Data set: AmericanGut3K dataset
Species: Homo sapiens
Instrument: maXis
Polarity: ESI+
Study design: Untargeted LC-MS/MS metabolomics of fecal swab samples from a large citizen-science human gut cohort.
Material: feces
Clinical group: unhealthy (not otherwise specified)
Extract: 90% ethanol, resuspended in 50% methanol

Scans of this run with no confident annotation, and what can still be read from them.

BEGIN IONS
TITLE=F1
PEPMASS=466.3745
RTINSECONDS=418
466.374 3 C24H52NO7+ precursor
450.352 3
449.347 12 C24H49O7+ (NH3 lost)
257.241 2
256.237 15
255.232 100 C16H31O2+
227.200 1
END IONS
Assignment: [M+NH4]+ of C24H48O7; a weak lead is CCCCCCCCCCCCCC(=O)OCCOCCOCCOCCOCCO or something close to it. Estimated probability 0.67.
Ranked candidates for C24H48O7 [M+NH4]+: CCCCCCCCCCCCCC(=O)OCCOCCOCCOCCOCCO, p=0.67 | not listed, p=0.33

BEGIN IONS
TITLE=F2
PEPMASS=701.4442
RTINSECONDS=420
701.444 100 C35H66NaO12+ precursor
698.499 2
698.446 2
564.307 2
563.303 29
548.319 3
547.311 24
523.314 1
513.349 3
508.313 1
507.317 5 C25H47O10+ (C10H19NaO2 lost)
503.281 2
489.261 2
475.245 2
463.296 2
447.219 5
415.245 2
375.193 2
331.212 2 C17H31O6+
329.155 2
303.141 2 C12H24NaO7+
287.147 2
285.135 3
271.153 2 C14H23O5+
265.164 2 C12H25O6+
241.109 2
227.204 5
215.130 8
210.113 2
200.133 3
199.132 28 C11H19O3+
169.122 4 C10H17O2+
133.088 2
127.077 1
99.041 2 C3H8NaO2+
89.060 3 C4H9O2+
END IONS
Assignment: Likely formula C35H66O12 ([M+Na]+, ion C35H66NaO12+). This ion alone may not settle the call. Estimated probability 0.79.

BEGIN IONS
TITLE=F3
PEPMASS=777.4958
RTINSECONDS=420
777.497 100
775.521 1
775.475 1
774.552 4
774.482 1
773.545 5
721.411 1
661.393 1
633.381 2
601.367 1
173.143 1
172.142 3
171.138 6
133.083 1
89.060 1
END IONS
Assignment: Best ion formula, uncertain: C38H74NaO14+.

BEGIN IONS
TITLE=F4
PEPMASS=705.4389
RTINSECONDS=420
705.440 100 C34H66NaO13+ precursor
703.448 5
702.449 17
701.445 9
565.306 4
564.305 20
563.304 78 C25H48NaO12+ (C9H18O lost)
549.312 3
548.310 21
547.307 78 C25H48NaO11+ (C9H18O2 lost)
503.277 4
489.267 4 C22H42NaO10+
476.256 4
475.255 6
461.239 7
448.223 6
447.220 17 C19H36NaO10+
385.228 3
375.198 10 C16H32NaO8+
373.186 5 C18H29O8+
303.139 5 C21H19O2+
301.119 3
287.141 5
285.133 7 C14H21O6+
271.149 4 C12H24NaO5+
259.114 4 C10H20NaO6+
243.120 8 C10H20NaO5+
241.106 7 C12H17O5+
227.200 3 C14H27O2+
215.090 4
200.135 4
200.102 4
199.130 5 C9H20NaO3+
199.092 6
186.085 3
142.057 3
END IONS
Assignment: Likely formula C34H66O13 ([M+Na]+, ion C34H66NaO13+). Estimated probability 0.80.

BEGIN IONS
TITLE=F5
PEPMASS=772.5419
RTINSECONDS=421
772.542 38 C38H78NO14+ precursor
769.467 2
255.236 1
215.163 2
199.171 2
172.142 13
171.138 100 C10H19O2+ (piece *CCOC(=O)CCCCCCC)
166.094 2
133.084 1
89.060 3
END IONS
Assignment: [M+NH4]+ of C38H74O14, probably CCCCCCCC(=O)OCCOCCOCCOCCOCCOCCOCCOCCOCCOCCOCCOC(=O)CCCCCCC. Estimated probability 0.72.
Ranked candidates for C38H74O14 [M+NH4]+: CCCCCCCC(=O)OCCOCCOCCOCCOCCOCCOCCOCCOCCOCCOCCOC(=O)CCCCCCC, p=0.72 | CCCCCCCC(=O)OCCOCCOCCOCCOCCOCCOCCOCCOCCOCCOCCOC(=O)C(CC)CCCC, p=0.06 | CCCCC(CC)C(=O)OCCOCCOCCOCCOCCOCCOCCOCCOCCOCCOCCOC(=O)C(CC)CCCC, p=0.04 | not listed, p=0.18

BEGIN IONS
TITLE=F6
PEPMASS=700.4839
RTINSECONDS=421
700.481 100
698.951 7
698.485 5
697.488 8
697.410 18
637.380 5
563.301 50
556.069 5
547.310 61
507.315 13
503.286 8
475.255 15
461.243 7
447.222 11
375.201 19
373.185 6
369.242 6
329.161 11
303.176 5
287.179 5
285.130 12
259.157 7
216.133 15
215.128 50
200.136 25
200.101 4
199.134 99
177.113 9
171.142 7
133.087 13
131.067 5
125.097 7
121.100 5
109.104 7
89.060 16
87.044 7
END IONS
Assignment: Best ion formula, uncertain: C34H70NO13+. A better scan would help confirm this.

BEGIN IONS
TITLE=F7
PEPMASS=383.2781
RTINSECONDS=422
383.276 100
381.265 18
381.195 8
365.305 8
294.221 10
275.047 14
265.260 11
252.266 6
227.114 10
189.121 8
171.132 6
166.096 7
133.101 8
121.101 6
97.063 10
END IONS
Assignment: Best ion formula, uncertain: C22H39O5+. A better scan would help confirm this.

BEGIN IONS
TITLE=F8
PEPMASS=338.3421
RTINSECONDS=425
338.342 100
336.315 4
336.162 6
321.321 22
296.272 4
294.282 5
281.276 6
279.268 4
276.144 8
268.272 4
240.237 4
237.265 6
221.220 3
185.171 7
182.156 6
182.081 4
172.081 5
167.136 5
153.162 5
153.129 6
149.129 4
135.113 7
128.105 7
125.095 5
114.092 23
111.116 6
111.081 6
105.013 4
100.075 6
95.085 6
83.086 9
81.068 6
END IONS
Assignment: A weak lead: FA 22:1 amide, C22H43NO, [M+H]+.

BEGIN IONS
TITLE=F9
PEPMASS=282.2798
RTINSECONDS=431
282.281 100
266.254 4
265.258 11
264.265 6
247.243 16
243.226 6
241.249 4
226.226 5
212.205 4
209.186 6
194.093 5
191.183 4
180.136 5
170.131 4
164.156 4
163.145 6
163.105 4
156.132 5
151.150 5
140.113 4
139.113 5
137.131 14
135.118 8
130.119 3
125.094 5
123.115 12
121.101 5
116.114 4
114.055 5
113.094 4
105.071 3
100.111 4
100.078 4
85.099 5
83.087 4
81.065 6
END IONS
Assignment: Precursor loses H2O + NH3 to 247.243.

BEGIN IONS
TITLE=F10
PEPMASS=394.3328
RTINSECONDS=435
394.332 38 C24H44NO3+ precursor
377.324 8
376.892 3
376.314 6
375.295 8
349.328 3
348.327 13 C23H42NO+ (CH2O2 lost)
338.206 2
335.300 4
335.186 4
335.148 2
264.242 2
263.232 2
260.708 3
255.214 2
249.164 3
245.229 5
244.220 3
225.171 2
193.100 2
179.180 2
179.136 3
172.125 3
164.152 3
161.128 2
155.144 2
148.125 3
145.101 3
135.122 4
133.106 15
132.101 100 C6H14NO2+
110.100 2
109.099 4
87.866 2
86.096 58 C5H12N+
END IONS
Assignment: Likely formula C24H43NO3 ([M+H]+, ion C24H44NO3+). A better scan would help confirm this. Estimated probability 0.81.

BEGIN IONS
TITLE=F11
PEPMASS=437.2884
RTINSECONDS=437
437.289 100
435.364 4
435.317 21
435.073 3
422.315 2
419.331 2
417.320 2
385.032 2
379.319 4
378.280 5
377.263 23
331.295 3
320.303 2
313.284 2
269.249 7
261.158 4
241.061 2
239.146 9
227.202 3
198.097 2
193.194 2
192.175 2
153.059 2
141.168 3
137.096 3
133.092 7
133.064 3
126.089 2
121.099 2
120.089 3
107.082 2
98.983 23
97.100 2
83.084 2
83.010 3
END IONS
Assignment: Best ion formula, uncertain: C23H42NaO6+. A better scan would help confirm this.

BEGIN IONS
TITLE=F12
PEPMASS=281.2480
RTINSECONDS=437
281.250 17 C18H33O2+ precursor
264.241 22
263.240 100
245.226 85 C18H29+ (2 H2O lost)
225.185 22 C14H25O2+ (C4H8 lost)
221.225 26 C16H29+ (C2H4O2 lost)
211.172 17
193.159 23 C13H21O+ (C5H12O lost)
181.158 17 C12H21O+ (C6H12O lost)
179.184 13
179.143 31 C12H19O+ (C6H14O lost)
175.146 28
171.144 16
167.147 15
165.164 24 C12H21+ (C6H12O2 lost)
165.130 19
163.148 13 C12H19+ (C6H14O2 lost)
151.116 20
149.133 14 C11H17+ (C7H16O2 lost)
147.119 24
141.090 15 C8H13O2+ (C10H20 lost)
139.147 17 C10H19+ (C8H14O2 lost)
139.113 22
135.118 29
133.100 38
125.133 35 C9H17+ (C9H16O2 lost)
123.119 21
121.100 19 C9H13+ (C9H20O2 lost)
119.086 14 C9H11+ (C9H22O2 lost)
111.116 80
109.100 23 C8H13+ (C10H20O2 lost)
97.098 77
95.085 56 C7H11+ (C11H22O2 lost)
93.070 14 C7H9+ (C11H24O2 lost)
83.085 57 C6H11+ (C12H22O2 lost)
81.069 35 C6H9+
END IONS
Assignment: Likely formula C18H32O2 ([M+H]+, ion C18H33O2+). Estimated probability 0.82.

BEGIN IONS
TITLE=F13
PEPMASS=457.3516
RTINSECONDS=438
457.351 100 C26H49O6+ precursor
455.262 1
454.394 1
454.328 1
442.335 1
441.345 2
439.366 1
438.357 1
413.345 1
362.298 1
339.238 1
308.264 4
307.264 15 C20H35O2+ (C6H14O4 lost)
289.247 1
268.223 1
257.200 1
251.203 1
243.119 1
241.155 1
234.117 1
227.188 1
227.149 1
198.101 1
191.115 1
189.165 1
187.149 2 C14H19+
165.089 3
163.124 2
154.885 2
151.175 1
149.134 1
142.081 1
138.098 1
107.087 1
89.057 1
81.068 1
END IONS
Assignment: Likely formula C26H48O6 ([M+H]+, ion C26H49O6+). A better scan would help confirm this. Estimated probability 0.78.

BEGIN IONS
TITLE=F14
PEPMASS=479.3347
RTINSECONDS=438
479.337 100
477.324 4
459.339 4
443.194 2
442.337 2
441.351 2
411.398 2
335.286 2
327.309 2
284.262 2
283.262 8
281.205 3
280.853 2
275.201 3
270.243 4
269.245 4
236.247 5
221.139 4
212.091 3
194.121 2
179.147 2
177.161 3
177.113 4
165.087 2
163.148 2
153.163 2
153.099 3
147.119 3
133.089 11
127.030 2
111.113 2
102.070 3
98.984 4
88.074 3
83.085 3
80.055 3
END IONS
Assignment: Best ion formula, uncertain: C28H47O6+. A better scan would help confirm this.

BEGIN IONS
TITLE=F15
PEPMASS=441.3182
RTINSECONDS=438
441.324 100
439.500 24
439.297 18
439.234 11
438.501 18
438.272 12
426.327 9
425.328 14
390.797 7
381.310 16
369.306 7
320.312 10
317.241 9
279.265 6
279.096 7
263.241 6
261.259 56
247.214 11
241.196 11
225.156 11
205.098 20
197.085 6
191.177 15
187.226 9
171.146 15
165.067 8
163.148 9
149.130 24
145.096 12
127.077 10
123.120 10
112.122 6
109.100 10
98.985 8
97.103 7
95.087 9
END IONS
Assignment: Precursor loses C6H10O5 to 279.265. Low-mass fragments fit 163.148 C12H19+, 145.096 C6H13N2O2+.

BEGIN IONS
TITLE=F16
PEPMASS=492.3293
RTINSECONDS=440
489.302 2
378.218 1
377.211 1
373.219 2
285.271 2
284.268 19
283.264 100 C18H35O2+
283.179 2
255.231 4 C16H31O2+
239.238 3
232.135 2
221.229 1
221.143 2
210.118 2
188.104 3
177.115 3
171.138 2
166.092 3
144.075 3
137.134 1
133.085 8
109.099 1
98.982 1
95.085 1
89.059 7
83.085 2
END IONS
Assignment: Best ion formula, uncertain: C28H46NO6+. A better scan would help confirm this. Estimated probability 0.72.
